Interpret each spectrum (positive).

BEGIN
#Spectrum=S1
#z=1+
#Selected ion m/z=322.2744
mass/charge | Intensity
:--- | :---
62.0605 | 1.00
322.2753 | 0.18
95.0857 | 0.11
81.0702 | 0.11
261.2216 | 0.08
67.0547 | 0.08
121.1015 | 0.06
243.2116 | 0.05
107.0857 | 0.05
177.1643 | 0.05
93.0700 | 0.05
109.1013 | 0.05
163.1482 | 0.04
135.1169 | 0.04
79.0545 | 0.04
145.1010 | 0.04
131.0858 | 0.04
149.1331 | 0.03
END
A weak lead: NAE 18:3, C20H35NO2, [M+H]+. Eluted at 624 s.
Peaks:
- m/z 62.0605 C2H8NO+
- m/z 67.0547 C5H7+
- m/z 81.0702 C6H9+
- m/z 93.0700 C7H9+
- m/z 95.0857 C7H11+
- m/z 107.0857 C8H11+
- m/z 109.1013 C8H13+
- m/z 121.1015 C9H13+
- m/z 163.1482 C12H19+
- m/z 177.1643 C13H21+
- m/z 243.2116 C18H27+ (C2H9NO2 lost)
- m/z 261.2216 C18H29O+ (C2H7NO lost)
- m/z 322.2753 precursor

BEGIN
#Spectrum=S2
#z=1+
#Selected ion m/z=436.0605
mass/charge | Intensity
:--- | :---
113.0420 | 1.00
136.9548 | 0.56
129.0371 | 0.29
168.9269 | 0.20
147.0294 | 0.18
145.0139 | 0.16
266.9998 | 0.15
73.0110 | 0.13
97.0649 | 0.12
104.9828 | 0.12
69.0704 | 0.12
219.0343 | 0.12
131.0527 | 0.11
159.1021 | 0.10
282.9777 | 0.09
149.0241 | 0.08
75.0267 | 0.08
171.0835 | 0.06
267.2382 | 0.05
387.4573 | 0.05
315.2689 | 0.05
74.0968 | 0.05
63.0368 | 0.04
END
Small ions: 159.1021 C8H15O3+, 147.0294 C5H7O5+, 97.0649 C6H9O+, 69.0704 C5H9+. No formula scored well. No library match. Eluted at 627 s.

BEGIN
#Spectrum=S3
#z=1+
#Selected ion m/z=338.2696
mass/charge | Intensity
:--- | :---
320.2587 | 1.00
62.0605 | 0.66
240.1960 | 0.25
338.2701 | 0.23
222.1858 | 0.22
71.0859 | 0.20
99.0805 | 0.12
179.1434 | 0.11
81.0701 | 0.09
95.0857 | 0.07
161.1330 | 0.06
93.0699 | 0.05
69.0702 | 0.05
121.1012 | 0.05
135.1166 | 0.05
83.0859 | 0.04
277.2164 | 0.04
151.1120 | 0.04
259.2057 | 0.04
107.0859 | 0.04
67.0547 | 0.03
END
Likely the lipid NAE 18:3;O (C20H35NO3, [M+H]+). Eluted at 628 s.
Peaks:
- m/z 62.0605 C2H8NO+
- m/z 69.0702 C5H9+
- m/z 71.0859 C5H11+
- m/z 81.0701 C6H9+
- m/z 83.0859 C6H11+
- m/z 93.0699 C7H9+
- m/z 95.0857 C7H11+
- m/z 99.0805 C6H11O+
- m/z 121.1012 C9H13+
- m/z 135.1166 C10H15+
- m/z 151.1120 C10H15O+
- m/z 161.1330 C12H17+
- m/z 179.1434 C12H19O+
- m/z 222.1858 C14H24NO+
- m/z 240.1960 C14H26NO2+ (C6H10O lost)
- m/z 277.2164 C18H29O2+ (C2H7NO lost)
- m/z 320.2587 C20H34NO2+ (H2O lost)
- m/z 338.2701 precursor

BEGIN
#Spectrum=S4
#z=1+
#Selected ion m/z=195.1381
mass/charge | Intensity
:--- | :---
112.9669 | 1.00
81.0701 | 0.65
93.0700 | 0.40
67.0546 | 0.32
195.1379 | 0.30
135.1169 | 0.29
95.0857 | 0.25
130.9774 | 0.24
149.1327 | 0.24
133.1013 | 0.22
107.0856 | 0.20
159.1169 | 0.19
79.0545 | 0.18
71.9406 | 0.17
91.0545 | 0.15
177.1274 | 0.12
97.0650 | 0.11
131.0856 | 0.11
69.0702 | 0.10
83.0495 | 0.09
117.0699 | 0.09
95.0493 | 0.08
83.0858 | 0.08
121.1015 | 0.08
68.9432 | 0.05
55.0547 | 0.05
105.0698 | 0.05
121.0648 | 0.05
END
Ion formula C12H19O2+; adduct and structure open. Eluted at 631 s.
Peaks:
- m/z 55.0547 C4H7+
- m/z 67.0546 C5H7+
- m/z 69.0702 C5H9+
- m/z 79.0545 C6H7+
- m/z 81.0701 C6H9+
- m/z 83.0495 C5H7O+
- m/z 83.0858 C6H11+
- m/z 91.0545 C7H7+
- m/z 93.0700 C7H9+
- m/z 95.0493 C6H7O+
- m/z 95.0857 C7H11+
- m/z 97.0650 C6H9O+ (C6H10O lost)
- m/z 105.0698 C8H9+ (C4H10O2 lost)
- m/z 107.0856 C8H11+ (C4H8O2 lost)
- m/z 117.0699 C9H9+ (C3H10O2 lost)
- m/z 121.0648 C8H9O+ (C4H10O lost)
- m/z 121.1015 C9H13+ (C3H6O2 lost)
- m/z 131.0856 C10H11+ (C2H8O2 lost)
- m/z 133.1013 C10H13+ (C2H6O2 lost)
- m/z 135.1169 C10H15+ (C2H4O2 lost)
- m/z 149.1327 C11H17+ (CH2O2 lost)
- m/z 159.1169 C12H15+ (2 H2O lost)
- m/z 177.1274 C12H17O+ (H2O lost)
- m/z 195.1379 precursor

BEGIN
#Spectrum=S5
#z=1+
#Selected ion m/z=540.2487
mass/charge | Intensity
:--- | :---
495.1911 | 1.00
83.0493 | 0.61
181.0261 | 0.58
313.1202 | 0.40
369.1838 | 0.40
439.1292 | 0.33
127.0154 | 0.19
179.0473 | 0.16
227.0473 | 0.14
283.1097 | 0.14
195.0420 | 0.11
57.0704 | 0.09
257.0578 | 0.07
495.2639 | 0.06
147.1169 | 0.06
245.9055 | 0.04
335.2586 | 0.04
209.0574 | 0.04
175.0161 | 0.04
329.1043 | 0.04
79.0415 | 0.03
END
Mass differences fit C2H7N to 495.1911. Small ions: 147.1169 C11H15+, 83.0493 C5H7O+, 57.0704 C4H9+. No formula scored well. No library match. Eluted at 633 s.

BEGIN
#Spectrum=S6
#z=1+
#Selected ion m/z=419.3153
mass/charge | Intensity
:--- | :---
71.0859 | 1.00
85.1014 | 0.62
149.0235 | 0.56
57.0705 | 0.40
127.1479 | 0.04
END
Tentative formulas, best first: C26H43O4+, score 0.85. Top candidate: [M+H]+ of C26H42O4. If C26H43O4+: fragments: 149.0235 C8H5O3+, 85.1014 C6H13+, 71.0859 C5H11+, 57.0705 C4H9+. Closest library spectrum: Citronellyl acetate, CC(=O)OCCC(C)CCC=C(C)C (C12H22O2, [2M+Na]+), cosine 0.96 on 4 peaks; too weak to name it. Eluted at 634 s.

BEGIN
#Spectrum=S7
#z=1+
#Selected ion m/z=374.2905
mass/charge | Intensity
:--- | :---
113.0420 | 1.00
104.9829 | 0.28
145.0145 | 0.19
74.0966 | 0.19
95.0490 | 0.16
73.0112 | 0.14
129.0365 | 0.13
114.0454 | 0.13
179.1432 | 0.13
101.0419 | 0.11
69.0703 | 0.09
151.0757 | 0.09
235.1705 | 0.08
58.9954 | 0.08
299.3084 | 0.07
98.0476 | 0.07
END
Ion formula probably C20H40NO5+. Another ion of the same compound would help confirm this. Much of the strong signal is not assigned to this ion. Eluted at 634 s.

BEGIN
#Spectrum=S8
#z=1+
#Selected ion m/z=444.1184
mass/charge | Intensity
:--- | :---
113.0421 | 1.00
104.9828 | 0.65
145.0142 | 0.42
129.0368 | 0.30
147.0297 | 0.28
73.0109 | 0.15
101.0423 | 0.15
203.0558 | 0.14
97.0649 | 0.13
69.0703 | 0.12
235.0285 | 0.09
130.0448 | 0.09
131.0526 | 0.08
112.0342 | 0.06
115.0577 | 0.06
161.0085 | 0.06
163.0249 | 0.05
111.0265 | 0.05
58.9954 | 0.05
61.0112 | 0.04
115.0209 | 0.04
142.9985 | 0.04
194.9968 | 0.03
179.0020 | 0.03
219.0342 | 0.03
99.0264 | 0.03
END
Small ions: 97.0649 C6H9O+, 69.0703 C5H9+. No formula scored well. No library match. Eluted at 635 s.

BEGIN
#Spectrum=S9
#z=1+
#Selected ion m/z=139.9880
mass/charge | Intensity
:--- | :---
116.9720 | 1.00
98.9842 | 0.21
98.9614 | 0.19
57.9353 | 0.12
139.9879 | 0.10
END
Likely inorganic or metal-containing ion. Eluted at 636 s.

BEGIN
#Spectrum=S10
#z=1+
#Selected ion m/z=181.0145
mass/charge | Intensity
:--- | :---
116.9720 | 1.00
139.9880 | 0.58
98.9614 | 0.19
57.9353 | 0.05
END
Likely inorganic or metal-containing ion. Eluted at 636 s.

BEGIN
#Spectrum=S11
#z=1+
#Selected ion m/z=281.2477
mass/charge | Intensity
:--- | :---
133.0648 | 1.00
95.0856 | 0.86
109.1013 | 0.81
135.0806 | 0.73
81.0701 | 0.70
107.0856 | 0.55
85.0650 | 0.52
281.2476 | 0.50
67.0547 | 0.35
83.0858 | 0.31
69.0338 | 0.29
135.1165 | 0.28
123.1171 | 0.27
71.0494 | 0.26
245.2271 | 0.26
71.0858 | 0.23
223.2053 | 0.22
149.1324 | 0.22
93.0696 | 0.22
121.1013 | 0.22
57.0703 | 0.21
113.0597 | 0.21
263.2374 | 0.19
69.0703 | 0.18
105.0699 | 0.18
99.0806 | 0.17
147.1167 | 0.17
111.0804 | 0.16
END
Ion formula C18H33O2+; adduct and structure open. Eluted at 638 s.
Peaks:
- m/z 57.0703 C4H9+
- m/z 67.0547 C5H7+
- m/z 69.0338 C4H5O+
- m/z 69.0703 C5H9+
- m/z 71.0494 C4H7O+
- m/z 71.0858 C5H11+
- m/z 81.0701 C6H9+
- m/z 83.0858 C6H11+
- m/z 85.0650 C5H9O+
- m/z 93.0696 C7H9+
- m/z 95.0856 C7H11+
- m/z 99.0806 C6H11O+
- m/z 105.0699 C8H9+
- m/z 107.0856 C8H11+
- m/z 109.1013 C8H13+
- m/z 111.0804 C7H11O+
- m/z 113.0597 C6H9O2+
- m/z 121.1013 C9H13+
- m/z 123.1171 C9H15+
- m/z 135.0806 C9H11O+
- m/z 135.1165 C10H15+
- m/z 147.1167 C11H15+
- m/z 149.1324 C11H17+
- m/z 223.2053 C15H27O+ (C3H6O lost)
- m/z 245.2271 C18H29+ (2 H2O lost)
- m/z 263.2374 C18H31O+ (H2O lost)
- m/z 281.2476 precursor

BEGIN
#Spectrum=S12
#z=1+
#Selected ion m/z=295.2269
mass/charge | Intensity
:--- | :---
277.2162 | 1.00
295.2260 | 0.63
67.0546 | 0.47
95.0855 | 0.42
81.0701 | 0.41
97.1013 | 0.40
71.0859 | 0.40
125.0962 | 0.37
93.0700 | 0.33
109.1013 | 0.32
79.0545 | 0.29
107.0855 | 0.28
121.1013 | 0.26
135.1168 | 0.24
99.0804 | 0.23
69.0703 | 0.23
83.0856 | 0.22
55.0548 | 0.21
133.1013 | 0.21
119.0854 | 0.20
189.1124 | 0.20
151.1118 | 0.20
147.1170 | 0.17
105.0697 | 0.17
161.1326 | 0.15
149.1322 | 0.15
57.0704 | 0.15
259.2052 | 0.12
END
C18H31O3+; most likely C18H30O3 as [M+H]+. No structure assigned. Eluted at 638 s.
Peaks:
- m/z 55.0548 C4H7+
- m/z 57.0704 C4H9+
- m/z 67.0546 C5H7+
- m/z 69.0703 C5H9+
- m/z 71.0859 C5H11+
- m/z 79.0545 C6H7+
- m/z 81.0701 C6H9+
- m/z 83.0856 C6H11+
- m/z 93.0700 C7H9+
- m/z 95.0855 C7H11+
- m/z 97.1013 C7H13+
- m/z 99.0804 C6H11O+
- m/z 105.0697 C8H9+
- m/z 107.0855 C8H11+
- m/z 109.1013 C8H13+
- m/z 119.0854 C9H11+
- m/z 121.1013 C9H13+
- m/z 125.0962 C8H13O+
- m/z 133.1013 C10H13+
- m/z 135.1168 C10H15+
- m/z 147.1170 C11H15+
- m/z 149.1322 C11H17+
- m/z 151.1118 C10H15O+
- m/z 161.1326 C12H17+
- m/z 259.2052 C18H27O+ (2 H2O lost)
- m/z 277.2162 C18H29O2+ (H2O lost)
- m/z 295.2260 precursor

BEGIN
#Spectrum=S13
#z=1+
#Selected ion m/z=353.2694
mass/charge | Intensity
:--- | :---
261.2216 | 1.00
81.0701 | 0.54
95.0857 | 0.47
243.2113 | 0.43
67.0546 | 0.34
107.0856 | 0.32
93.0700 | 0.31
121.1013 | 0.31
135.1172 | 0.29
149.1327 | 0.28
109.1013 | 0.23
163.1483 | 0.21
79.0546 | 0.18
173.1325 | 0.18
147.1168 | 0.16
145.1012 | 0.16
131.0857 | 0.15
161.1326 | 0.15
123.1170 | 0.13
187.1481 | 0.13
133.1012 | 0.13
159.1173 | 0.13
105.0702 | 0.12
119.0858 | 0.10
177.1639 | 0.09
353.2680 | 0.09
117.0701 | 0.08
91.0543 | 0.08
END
A weak lead: MG 18:3, C21H36O4, [M+H]+. Eluted at 643 s.
Peaks:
- m/z 67.0546 C5H7+
- m/z 79.0546 C6H7+
- m/z 81.0701 C6H9+
- m/z 91.0543 C7H7+
- m/z 93.0700 C7H9+
- m/z 95.0857 C7H11+
- m/z 105.0702 C8H9+
- m/z 107.0856 C8H11+
- m/z 109.1013 C8H13+
- m/z 117.0701 C9H9+
- m/z 119.0858 C9H11+
- m/z 121.1013 C9H13+
- m/z 123.1170 C9H15+
- m/z 131.0857 C10H11+
- m/z 133.1012 C10H13+
- m/z 135.1172 C10H15+
- m/z 145.1012 C11H13+
- m/z 147.1168 C11H15+
- m/z 149.1327 C11H17+
- m/z 159.1173 C12H15+
- m/z 161.1326 C12H17+
- m/z 163.1483 C12H19+
- m/z 173.1325 C13H17+
- m/z 177.1639 C13H21+
- m/z 187.1481 C14H19+
- m/z 243.2113 C18H27+
- m/z 261.2216 C18H29O+ (C3H8O3 lost)
- m/z 353.2680 precursor

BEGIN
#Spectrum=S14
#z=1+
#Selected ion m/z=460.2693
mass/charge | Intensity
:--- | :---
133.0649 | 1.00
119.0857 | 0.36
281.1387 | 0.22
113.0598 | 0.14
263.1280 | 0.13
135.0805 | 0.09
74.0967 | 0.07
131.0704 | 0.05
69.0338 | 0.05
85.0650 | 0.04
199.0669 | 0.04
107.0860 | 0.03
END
Ion formula probably C26H38NO6+. Eluted at 643 s.
Peaks:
- m/z 69.0338 C4H5O+
- m/z 85.0650 C5H9O+
- m/z 113.0598 C6H9O2+
- m/z 119.0857 C9H11+
- m/z 131.0704 C6H11O3+
- m/z 133.0649 C9H9O+
- m/z 135.0805 C9H11O+
- m/z 263.1280 C15H19O4+
- m/z 281.1387 C15H21O5+

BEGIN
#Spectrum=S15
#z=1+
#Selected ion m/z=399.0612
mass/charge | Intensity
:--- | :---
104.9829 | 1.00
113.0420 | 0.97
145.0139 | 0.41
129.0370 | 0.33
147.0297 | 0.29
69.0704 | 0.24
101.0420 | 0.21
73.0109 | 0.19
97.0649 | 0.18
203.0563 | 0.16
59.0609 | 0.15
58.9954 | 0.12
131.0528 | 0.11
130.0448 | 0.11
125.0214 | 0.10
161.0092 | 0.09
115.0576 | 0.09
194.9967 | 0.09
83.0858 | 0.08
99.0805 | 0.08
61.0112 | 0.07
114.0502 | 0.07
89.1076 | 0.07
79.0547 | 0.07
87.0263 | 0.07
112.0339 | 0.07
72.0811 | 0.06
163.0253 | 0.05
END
Small ions: 99.0805 C6H11O+, 97.0649 C6H9O+, 89.1076 C4H13N2+, 83.0858 C6H11+, 79.0547 C6H7+, 72.0811 C4H10N+, 69.0704 C5H9+, 59.0609 C2H7N2+. No formula scored well. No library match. Eluted at 644 s.

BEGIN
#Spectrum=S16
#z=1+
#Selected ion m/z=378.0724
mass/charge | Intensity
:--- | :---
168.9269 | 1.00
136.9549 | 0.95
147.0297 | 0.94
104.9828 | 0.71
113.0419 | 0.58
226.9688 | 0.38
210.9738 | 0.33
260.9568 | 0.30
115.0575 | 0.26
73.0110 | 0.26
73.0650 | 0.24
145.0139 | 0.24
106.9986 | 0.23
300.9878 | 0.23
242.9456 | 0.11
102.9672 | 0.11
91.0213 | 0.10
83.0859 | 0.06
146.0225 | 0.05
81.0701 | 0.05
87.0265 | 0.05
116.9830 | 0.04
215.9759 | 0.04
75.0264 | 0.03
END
Small ions: 83.0859 C6H11+, 73.0650 C4H9O+. No formula scored well. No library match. Eluted at 645 s.

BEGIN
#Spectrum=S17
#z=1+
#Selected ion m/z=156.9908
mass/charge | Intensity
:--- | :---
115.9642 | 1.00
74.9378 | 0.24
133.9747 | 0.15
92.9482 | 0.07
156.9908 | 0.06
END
Likely inorganic or metal-containing ion. Eluted at 646 s.

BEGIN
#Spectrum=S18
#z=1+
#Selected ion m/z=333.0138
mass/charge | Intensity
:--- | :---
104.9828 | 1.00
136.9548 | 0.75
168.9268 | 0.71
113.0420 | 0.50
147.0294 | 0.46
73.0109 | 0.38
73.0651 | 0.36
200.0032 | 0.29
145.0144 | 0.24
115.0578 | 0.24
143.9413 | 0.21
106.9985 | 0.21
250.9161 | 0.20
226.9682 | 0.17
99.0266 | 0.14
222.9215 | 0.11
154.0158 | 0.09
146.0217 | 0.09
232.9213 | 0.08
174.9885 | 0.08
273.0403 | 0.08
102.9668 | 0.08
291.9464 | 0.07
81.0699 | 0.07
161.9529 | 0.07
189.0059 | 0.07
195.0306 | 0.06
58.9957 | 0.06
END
Small ions: 147.0294 C5H7O5+, 81.0699 C6H9+, 73.0651 C4H9O+. No formula scored well. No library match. Eluted at 647 s.

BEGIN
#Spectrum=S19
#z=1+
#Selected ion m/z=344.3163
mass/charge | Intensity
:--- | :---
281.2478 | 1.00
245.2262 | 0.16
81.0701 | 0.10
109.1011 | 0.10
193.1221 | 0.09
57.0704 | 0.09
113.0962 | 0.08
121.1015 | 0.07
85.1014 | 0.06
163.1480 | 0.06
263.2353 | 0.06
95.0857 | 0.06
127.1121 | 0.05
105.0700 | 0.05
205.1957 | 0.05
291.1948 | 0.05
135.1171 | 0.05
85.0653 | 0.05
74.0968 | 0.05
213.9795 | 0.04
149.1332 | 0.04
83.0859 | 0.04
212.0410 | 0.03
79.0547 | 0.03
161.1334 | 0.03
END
C20H42NO3+; most likely C20H38O3 as [M+NH4]+. No structure assigned. Eluted at 647 s.
Peaks:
- m/z 57.0704 C4H9+
- m/z 81.0701 C6H9+
- m/z 85.0653 C5H9O+
- m/z 85.1014 C6H13+
- m/z 95.0857 C7H11+
- m/z 105.0700 C8H9+
- m/z 109.1011 C8H13+
- m/z 113.0962 C7H13O+
- m/z 121.1015 C9H13+
- m/z 127.1121 C8H15O+
- m/z 135.1171 C10H15+
- m/z 149.1332 C11H17+
- m/z 163.1480 C12H19+
- m/z 245.2262 C18H29+ (C2H13NO3 lost)
- m/z 281.2478 C18H33O2+ (C2H9NO lost)

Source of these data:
MS platform: Q Exactive
Method: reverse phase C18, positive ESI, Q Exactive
Extract: methanol-water 4:1
Material: Onions
Study: Burger ingredients common human diet
MassIVE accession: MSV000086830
